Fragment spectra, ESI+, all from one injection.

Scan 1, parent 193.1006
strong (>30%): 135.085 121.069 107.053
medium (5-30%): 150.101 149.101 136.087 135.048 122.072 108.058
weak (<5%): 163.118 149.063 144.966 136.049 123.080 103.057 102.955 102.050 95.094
Tentative formulas, best first: C7H17N2O2S+ (score 0.26, explains 60%). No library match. Observed at 310 s.

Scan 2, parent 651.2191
strong (>30%): 337.104
medium (5-30%): 649.448 602.017 584.333 393.225 [C29H29O+] 363.161 338.107 337.272 337.038 336.223 335.219 241.074 233.116 [C12H18NaO3+] 207.149 152.109 133.062
weak (<5%): 305.045 213.074 [C8H14NaO5+]
Tentative composition C36H36NaO10+. Observed at 337 s.

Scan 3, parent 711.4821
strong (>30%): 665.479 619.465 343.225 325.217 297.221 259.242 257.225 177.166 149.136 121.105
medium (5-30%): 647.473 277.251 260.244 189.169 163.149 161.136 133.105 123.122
Mass differences fit CH2O2 to 665.479, CH2O2 + H2O to 647.473. Low-mass fragments fit 163.149 C12H19+. No confident formula. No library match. Observed at 566 s.

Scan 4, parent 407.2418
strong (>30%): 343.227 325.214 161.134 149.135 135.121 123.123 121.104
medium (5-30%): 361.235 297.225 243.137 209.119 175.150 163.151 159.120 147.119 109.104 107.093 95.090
Mass differences fit CH2O2 + H2O to 343.227. Low-mass fragments fit 161.134 C12H17+. No confident formula. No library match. Observed at 514 s.

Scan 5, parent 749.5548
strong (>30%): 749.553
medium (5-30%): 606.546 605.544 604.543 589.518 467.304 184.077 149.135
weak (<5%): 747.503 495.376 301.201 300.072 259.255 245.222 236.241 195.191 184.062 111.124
No confident formula. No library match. Observed at 541 s.

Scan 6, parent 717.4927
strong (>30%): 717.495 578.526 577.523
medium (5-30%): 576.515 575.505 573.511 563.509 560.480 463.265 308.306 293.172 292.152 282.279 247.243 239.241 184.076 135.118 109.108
Tentative composition C42H69O9+. This spectrum alone may not be enough to confirm it. Observed at 482 s.

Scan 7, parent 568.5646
strong (>30%): 565.652 300.290 [C18H38NO2+] 282.279 [C18H36NO+]
medium (5-30%): 568.561 566.646 566.590 565.577 550.567 441.310 328.355 312.324 310.309 283.284 270.286 254.287 [C17H36N+] 252.264 167.082 117.964
Ion C36H74NO3+, likely [M+H]+ of C36H73NO3; structure open. Observed at 720 s.

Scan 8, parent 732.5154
strong (>30%): 574.491 573.488 [C37H65O4+ (loss of C2H10NO5P)]
medium (5-30%): 575.491 339.286 335.257 317.249 [C21H33O2+] 313.272 306.169 304.265 [C20H34NO+] 261.222 [C18H29O+] 243.211 [C18H27+] 239.235 184.074 [C5H15NO4P+] 149.136
weak (<5%): 474.378 [C26H52NO6+] 340.291 135.121 121.107
Tentative composition C39H75NO9P+. Observed at 495 s.

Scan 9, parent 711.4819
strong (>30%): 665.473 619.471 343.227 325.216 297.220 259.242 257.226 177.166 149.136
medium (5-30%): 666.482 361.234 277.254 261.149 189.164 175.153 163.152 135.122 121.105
No confident formula. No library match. Observed at 517 s.

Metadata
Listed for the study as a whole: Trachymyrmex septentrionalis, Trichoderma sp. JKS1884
Acquired on: maXis
Study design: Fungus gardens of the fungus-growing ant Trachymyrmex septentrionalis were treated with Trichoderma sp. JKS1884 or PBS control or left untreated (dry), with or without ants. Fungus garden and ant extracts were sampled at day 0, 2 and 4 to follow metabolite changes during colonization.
Run details: treatment: Trichoderma sp. JKS1884; material: fungus garden; extract: dichloromethane:methanol 2:1; time: day 4
Project: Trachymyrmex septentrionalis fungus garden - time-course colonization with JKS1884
